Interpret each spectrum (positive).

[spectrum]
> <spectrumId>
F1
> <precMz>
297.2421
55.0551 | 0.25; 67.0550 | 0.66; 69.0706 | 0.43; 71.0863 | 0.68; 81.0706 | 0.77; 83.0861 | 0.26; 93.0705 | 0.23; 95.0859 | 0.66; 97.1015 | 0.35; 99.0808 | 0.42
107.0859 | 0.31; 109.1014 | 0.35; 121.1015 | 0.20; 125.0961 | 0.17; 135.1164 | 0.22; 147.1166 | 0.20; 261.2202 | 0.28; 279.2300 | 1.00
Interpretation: The ion is C18H33O3+. Collision energy 27.5.
Peak assignments: m/z 147.1166 C11H15+ | m/z 135.1164 C10H15+ | m/z 125.0961 C8H13O+ | m/z 121.1015 C9H13+ | m/z 109.1014 C8H13+ | m/z 107.0859 C8H11+ | m/z 99.0808 C6H11O+ | m/z 97.1015 C7H13+ | m/z 95.0859 C7H11+ | m/z 93.0705 C7H9+ | m/z 83.0861 C6H11+ | m/z 81.0706 C6H9+ | m/z 71.0863 C5H11+ | m/z 69.0706 C5H9+ | m/z 67.0550 C5H7+ | m/z 55.0551 C4H7+

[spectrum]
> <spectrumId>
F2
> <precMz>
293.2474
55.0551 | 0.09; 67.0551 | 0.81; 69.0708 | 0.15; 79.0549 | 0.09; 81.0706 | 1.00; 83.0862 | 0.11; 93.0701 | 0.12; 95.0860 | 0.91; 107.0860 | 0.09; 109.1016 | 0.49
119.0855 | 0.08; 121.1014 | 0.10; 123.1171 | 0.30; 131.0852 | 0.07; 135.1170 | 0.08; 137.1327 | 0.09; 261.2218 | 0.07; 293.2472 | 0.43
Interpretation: A weak lead: FA 18:3 methyl ester, C19H32O2, [M+H]+. Collision energy 27.5.
Peak assignments: m/z 293.2472 C19H33O2+ precursor | m/z 261.2218 C18H29O+ (loss of CH4O) | m/z 137.1327 C10H17+ | m/z 135.1170 C10H15+ | m/z 131.0852 C10H11+ | m/z 123.1171 C9H15+ | m/z 121.1014 C9H13+ | m/z 119.0855 C9H11+ | m/z 109.1016 C8H13+ | m/z 107.0860 C8H11+ | m/z 95.0860 C7H11+ | m/z 93.0701 C7H9+ | m/z 83.0862 C6H11+ | m/z 81.0706 C6H9+ | m/z 79.0549 C6H7+ | m/z 69.0708 C5H9+ | m/z 67.0551 C5H7+ | m/z 55.0551 C4H7+

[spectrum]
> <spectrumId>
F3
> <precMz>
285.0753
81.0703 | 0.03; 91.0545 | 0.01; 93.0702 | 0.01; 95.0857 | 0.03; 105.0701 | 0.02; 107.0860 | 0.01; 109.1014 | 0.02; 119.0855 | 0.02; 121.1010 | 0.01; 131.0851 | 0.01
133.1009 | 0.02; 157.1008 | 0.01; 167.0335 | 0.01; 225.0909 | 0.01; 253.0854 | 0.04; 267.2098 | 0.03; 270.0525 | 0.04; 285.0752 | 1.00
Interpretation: Tentative composition C16H13O5+. Collision energy 27.5.

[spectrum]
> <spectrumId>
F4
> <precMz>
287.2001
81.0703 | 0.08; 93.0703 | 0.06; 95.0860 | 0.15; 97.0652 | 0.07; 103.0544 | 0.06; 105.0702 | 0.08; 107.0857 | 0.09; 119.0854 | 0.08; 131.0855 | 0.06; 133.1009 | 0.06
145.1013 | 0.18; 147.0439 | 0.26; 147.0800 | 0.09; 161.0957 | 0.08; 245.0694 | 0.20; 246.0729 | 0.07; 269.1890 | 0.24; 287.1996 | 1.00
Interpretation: C19H27O2+; most likely C19H26O2 as [M+H]+. No structure assigned. Collision energy 27.5.
Candidates for C19H26O2 [M+H]+, with the chance of each: 1 androstenedione, CC12CCC3C(CCC4CC(=O)C=CC43C)C1CCC2=O (0.30) | CC12CCC3C(CC=C4CCCC(=O)C43C)C1CCC2=O (0.09) | CC12CC(=O)C3C(CCC4CC=CCC43C)C1CCC2=O (0.08) | CC12CCC3C(CC(=O)C4CC=CCC43C)C1CCC2=O (0.08) | CC12CCC3C(CCC45CC(=O)CCC34C5)C1CCC2=O (0.06) | something else (0.39)
Peak assignments: m/z 287.1996 C19H27O2+ precursor | m/z 269.1890 C19H25O+ (loss of H2O) | m/z 161.0957 C11H13O+ | m/z 147.0800 C10H11O+ | m/z 147.0439 C9H7O2+ | m/z 145.1013 C11H13+ | m/z 133.1009 C10H13+ | m/z 131.0855 C10H11+ | m/z 119.0854 C9H11+ | m/z 107.0857 C8H11+ | m/z 105.0702 C8H9+ | m/z 103.0544 C8H7+ | m/z 97.0652 C6H9O+ | m/z 95.0860 C7H11+ | m/z 93.0703 C7H9+ | m/z 81.0703 C6H9+

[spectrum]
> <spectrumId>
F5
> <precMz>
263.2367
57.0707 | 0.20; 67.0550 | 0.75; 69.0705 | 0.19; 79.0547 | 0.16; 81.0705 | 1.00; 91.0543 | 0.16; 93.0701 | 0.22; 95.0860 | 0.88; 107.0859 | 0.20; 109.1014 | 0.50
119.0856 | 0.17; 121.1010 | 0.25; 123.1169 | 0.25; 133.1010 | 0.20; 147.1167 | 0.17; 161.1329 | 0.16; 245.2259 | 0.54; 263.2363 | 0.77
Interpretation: The ion is C18H31O+. Likely class: Fatty Acyls. Collision energy 27.5.
Peak assignments: m/z 263.2363 C18H31O+ precursor | m/z 245.2259 C18H29+ (loss of H2O) | m/z 161.1329 C12H17+ | m/z 147.1167 C11H15+ | m/z 133.1010 C10H13+ | m/z 123.1169 C9H15+ | m/z 121.1010 C9H13+ | m/z 119.0856 C9H11+ | m/z 109.1014 C8H13+ | m/z 107.0859 C8H11+ | m/z 95.0860 C7H11+ | m/z 93.0701 C7H9+ | m/z 91.0543 C7H7+ | m/z 81.0705 C6H9+ | m/z 79.0547 C6H7+ | m/z 69.0705 C5H9+ | m/z 67.0550 C5H7+ | m/z 57.0707 C4H9+

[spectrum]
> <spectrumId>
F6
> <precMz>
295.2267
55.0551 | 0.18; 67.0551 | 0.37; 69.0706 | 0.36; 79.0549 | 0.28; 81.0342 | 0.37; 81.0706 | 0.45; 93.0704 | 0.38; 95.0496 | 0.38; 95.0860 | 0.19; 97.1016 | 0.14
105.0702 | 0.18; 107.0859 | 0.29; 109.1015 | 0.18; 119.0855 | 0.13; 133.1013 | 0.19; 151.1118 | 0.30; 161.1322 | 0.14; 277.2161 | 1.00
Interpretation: A weak lead: FA 18:3;O, C18H30O3, [M+H]+. Collision energy 27.5.
Peak assignments: m/z 277.2161 C18H29O2+ (loss of H2O) | m/z 161.1322 C12H17+ | m/z 151.1118 C10H15O+ | m/z 133.1013 C10H13+ | m/z 119.0855 C9H11+ | m/z 109.1015 C8H13+ | m/z 107.0859 C8H11+ | m/z 105.0702 C8H9+ | m/z 97.1016 C7H13+ | m/z 95.0860 C7H11+ | m/z 95.0496 C6H7O+ | m/z 93.0704 C7H9+ | m/z 81.0706 C6H9+ | m/z 81.0342 C5H5O+ | m/z 79.0549 C6H7+ | m/z 69.0706 C5H9+ | m/z 67.0551 C5H7+ | m/z 55.0551 C4H7+

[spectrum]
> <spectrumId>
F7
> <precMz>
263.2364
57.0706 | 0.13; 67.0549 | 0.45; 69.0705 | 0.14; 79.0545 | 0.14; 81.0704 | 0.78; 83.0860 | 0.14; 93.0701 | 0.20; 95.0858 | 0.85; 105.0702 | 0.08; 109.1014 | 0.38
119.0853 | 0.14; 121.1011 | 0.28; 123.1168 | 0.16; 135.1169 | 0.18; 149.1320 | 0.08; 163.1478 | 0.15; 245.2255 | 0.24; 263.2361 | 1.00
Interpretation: The ion is C18H31O+. Likely class: Fatty Acyls. Collision energy 27.5.
Peak assignments: m/z 263.2361 C18H31O+ precursor | m/z 245.2255 C18H29+ (loss of H2O) | m/z 163.1478 C12H19+ | m/z 149.1320 C11H17+ | m/z 135.1169 C10H15+ | m/z 123.1168 C9H15+ | m/z 121.1011 C9H13+ | m/z 119.0853 C9H11+ | m/z 109.1014 C8H13+ | m/z 105.0702 C8H9+ | m/z 95.0858 C7H11+ | m/z 93.0701 C7H9+ | m/z 83.0860 C6H11+ | m/z 81.0704 C6H9+ | m/z 79.0545 C6H7+ | m/z 69.0705 C5H9+ | m/z 67.0549 C5H7+ | m/z 57.0706 C4H9+

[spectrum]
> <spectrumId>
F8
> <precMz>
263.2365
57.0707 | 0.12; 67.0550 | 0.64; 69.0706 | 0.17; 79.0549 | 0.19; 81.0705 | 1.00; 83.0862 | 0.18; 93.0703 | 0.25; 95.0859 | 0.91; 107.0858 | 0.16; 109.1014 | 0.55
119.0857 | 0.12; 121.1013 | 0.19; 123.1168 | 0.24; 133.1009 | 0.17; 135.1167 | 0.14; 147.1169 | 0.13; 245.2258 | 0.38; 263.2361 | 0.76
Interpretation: The ion is C18H31O+. Likely class: Fatty Acyls. Collision energy 27.5.
Peak assignments: m/z 263.2361 C18H31O+ precursor | m/z 245.2258 C18H29+ (loss of H2O) | m/z 147.1169 C11H15+ | m/z 135.1167 C10H15+ | m/z 133.1009 C10H13+ | m/z 123.1168 C9H15+ | m/z 121.1013 C9H13+ | m/z 119.0857 C9H11+ | m/z 109.1014 C8H13+ | m/z 107.0858 C8H11+ | m/z 95.0859 C7H11+ | m/z 93.0703 C7H9+ | m/z 83.0862 C6H11+ | m/z 81.0705 C6H9+ | m/z 79.0549 C6H7+ | m/z 69.0706 C5H9+ | m/z 67.0550 C5H7+ | m/z 57.0707 C4H9+

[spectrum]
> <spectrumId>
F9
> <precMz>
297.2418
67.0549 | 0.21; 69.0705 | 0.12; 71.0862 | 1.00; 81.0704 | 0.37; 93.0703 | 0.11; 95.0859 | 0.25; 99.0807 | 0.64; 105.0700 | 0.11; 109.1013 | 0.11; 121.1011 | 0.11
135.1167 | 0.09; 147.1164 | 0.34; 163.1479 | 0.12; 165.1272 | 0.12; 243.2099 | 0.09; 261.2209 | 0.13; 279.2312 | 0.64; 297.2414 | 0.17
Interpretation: A weak lead: FA 18:2;O, C18H32O3, [M+H]+. Collision energy 27.5.
Peak assignments: m/z 297.2414 C18H33O3+ precursor | m/z 279.2312 C18H31O2+ (loss of H2O) | m/z 261.2209 C18H29O+ (loss of 2 H2O) | m/z 243.2099 C18H27+ (loss of 3 H2O) | m/z 165.1272 C11H17O+ | m/z 163.1479 C12H19+ | m/z 147.1164 C11H15+ | m/z 135.1167 C10H15+ | m/z 121.1011 C9H13+ | m/z 109.1013 C8H13+ | m/z 105.0700 C8H9+ | m/z 99.0807 C6H11O+ | m/z 95.0859 C7H11+ | m/z 93.0703 C7H9+ | m/z 81.0704 C6H9+ | m/z 71.0862 C5H11+ | m/z 69.0705 C5H9+ | m/z 67.0549 C5H7+

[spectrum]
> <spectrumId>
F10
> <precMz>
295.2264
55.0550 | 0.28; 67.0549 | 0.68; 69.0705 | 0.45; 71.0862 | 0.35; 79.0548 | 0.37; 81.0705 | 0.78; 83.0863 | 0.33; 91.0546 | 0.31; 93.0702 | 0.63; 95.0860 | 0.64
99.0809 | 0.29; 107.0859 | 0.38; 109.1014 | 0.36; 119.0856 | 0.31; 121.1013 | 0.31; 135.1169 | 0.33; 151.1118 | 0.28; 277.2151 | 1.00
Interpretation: The ion is C18H31O3+. Collision energy 27.5.
Peak assignments: m/z 151.1118 C10H15O+ | m/z 135.1169 C10H15+ | m/z 121.1013 C9H13+ | m/z 119.0856 C9H11+ | m/z 109.1014 C8H13+ | m/z 107.0859 C8H11+ | m/z 99.0809 C6H11O+ | m/z 95.0860 C7H11+ | m/z 93.0702 C7H9+ | m/z 91.0546 C7H7+ | m/z 83.0863 C6H11+ | m/z 81.0705 C6H9+ | m/z 79.0548 C6H7+ | m/z 71.0862 C5H11+ | m/z 69.0705 C5H9+ | m/z 67.0549 C5H7+ | m/z 55.0550 C4H7+

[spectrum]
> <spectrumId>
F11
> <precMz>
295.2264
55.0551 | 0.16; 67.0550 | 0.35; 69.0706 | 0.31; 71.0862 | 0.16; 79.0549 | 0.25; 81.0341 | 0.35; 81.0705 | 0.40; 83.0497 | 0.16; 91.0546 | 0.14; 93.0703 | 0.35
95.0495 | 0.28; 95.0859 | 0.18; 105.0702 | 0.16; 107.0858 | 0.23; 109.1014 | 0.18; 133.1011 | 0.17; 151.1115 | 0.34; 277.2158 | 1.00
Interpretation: A weak lead: FA 18:3;O, C18H30O3, [M+H]+. Collision energy 27.5.
Peak assignments: m/z 277.2158 C18H29O2+ (loss of H2O) | m/z 151.1115 C10H15O+ | m/z 133.1011 C10H13+ | m/z 109.1014 C8H13+ | m/z 107.0858 C8H11+ | m/z 105.0702 C8H9+ | m/z 95.0859 C7H11+ | m/z 95.0495 C6H7O+ | m/z 93.0703 C7H9+ | m/z 91.0546 C7H7+ | m/z 83.0497 C5H7O+ | m/z 81.0705 C6H9+ | m/z 81.0341 C5H5O+ | m/z 79.0549 C6H7+ | m/z 71.0862 C5H11+ | m/z 69.0706 C5H9+ | m/z 67.0550 C5H7+ | m/z 55.0551 C4H7+

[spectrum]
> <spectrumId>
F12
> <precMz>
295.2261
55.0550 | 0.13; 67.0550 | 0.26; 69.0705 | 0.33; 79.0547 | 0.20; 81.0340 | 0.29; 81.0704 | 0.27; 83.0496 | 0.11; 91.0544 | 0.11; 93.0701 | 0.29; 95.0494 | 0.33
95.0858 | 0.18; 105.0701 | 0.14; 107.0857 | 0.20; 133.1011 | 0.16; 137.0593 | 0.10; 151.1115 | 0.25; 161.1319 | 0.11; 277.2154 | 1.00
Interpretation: A weak lead: FA 18:3;O, C18H30O3, [M+H]+. Collision energy 27.5.
Peak assignments: m/z 277.2154 C18H29O2+ (loss of H2O) | m/z 161.1319 C12H17+ | m/z 151.1115 C10H15O+ | m/z 137.0593 C8H9O2+ | m/z 133.1011 C10H13+ | m/z 107.0857 C8H11+ | m/z 105.0701 C8H9+ | m/z 95.0858 C7H11+ | m/z 95.0494 C6H7O+ | m/z 93.0701 C7H9+ | m/z 91.0544 C7H7+ | m/z 83.0496 C5H7O+ | m/z 81.0704 C6H9+ | m/z 81.0340 C5H5O+ | m/z 79.0547 C6H7+ | m/z 69.0705 C5H9+ | m/z 67.0550 C5H7+ | m/z 55.0550 C4H7+

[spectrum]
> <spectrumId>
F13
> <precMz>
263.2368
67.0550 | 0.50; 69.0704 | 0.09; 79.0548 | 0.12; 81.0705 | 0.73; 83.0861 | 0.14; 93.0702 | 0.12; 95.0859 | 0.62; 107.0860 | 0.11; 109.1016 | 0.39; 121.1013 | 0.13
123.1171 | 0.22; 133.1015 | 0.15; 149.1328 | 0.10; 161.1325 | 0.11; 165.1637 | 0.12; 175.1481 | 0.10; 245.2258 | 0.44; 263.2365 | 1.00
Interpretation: The ion is C18H31O+. Likely class: Fatty Acyls. Collision energy 27.5.
Peak assignments: m/z 263.2365 C18H31O+ precursor | m/z 245.2258 C18H29+ (loss of H2O) | m/z 175.1481 C13H19+ (loss of C5H12O) | m/z 165.1637 C12H21+ (loss of C6H10O) | m/z 161.1325 C12H17+ | m/z 149.1328 C11H17+ | m/z 133.1015 C10H13+ | m/z 123.1171 C9H15+ | m/z 121.1013 C9H13+ | m/z 109.1016 C8H13+ | m/z 107.0860 C8H11+ | m/z 95.0859 C7H11+ | m/z 93.0702 C7H9+ | m/z 83.0861 C6H11+ | m/z 81.0705 C6H9+ | m/z 79.0548 C6H7+ | m/z 69.0704 C5H9+ | m/z 67.0550 C5H7+

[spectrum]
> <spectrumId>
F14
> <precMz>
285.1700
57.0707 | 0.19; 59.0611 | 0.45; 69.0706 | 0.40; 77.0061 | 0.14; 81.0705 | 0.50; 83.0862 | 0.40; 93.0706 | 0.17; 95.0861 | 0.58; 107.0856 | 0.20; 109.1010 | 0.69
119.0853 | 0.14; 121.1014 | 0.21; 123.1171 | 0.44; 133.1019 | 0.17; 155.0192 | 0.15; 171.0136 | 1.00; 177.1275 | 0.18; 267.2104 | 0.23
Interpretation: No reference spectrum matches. No confident formula. Neutral losses: C6H10O5 to 123.1171. Low-mass fragments fit 133.1019 C10H13+, 123.1171 C9H15+, 121.1014 C9H13+, 119.0853 C9H11+, 109.1010 C8H13+, 107.0856 C8H11+, 95.0861 C7H11+, 93.0706 C7H9+, 83.0862 C6H11+, 81.0705 C6H9+, 69.0706 C5H9+, 59.0611 C2H7N2+. Collision energy 27.5.

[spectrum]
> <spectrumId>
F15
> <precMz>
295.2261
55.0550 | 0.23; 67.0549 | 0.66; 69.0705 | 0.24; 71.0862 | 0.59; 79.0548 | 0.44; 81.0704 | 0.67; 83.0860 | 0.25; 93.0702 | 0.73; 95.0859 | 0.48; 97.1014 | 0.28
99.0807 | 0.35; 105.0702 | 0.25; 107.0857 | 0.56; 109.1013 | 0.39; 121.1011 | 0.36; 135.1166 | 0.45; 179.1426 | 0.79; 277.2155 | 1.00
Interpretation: A weak lead: FA 18:3;O, C18H30O3, [M+H]+. Collision energy 27.5.
Peak assignments: m/z 277.2155 C18H29O2+ (loss of H2O) | m/z 179.1426 C12H19O+ | m/z 135.1166 C10H15+ | m/z 121.1011 C9H13+ | m/z 109.1013 C8H13+ | m/z 107.0857 C8H11+ | m/z 105.0702 C8H9+ | m/z 99.0807 C6H11O+ | m/z 97.1014 C7H13+ | m/z 95.0859 C7H11+ | m/z 93.0702 C7H9+ | m/z 83.0860 C6H11+ | m/z 81.0704 C6H9+ | m/z 79.0548 C6H7+ | m/z 71.0862 C5H11+ | m/z 69.0705 C5H9+ | m/z 67.0549 C5H7+ | m/z 55.0550 C4H7+

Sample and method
Organism listed for the study: Oryza sativa
Acquired on: Q Exactive
Data set: Reference metabolome of Oryza sativa, several tissues, redundant spectra removed
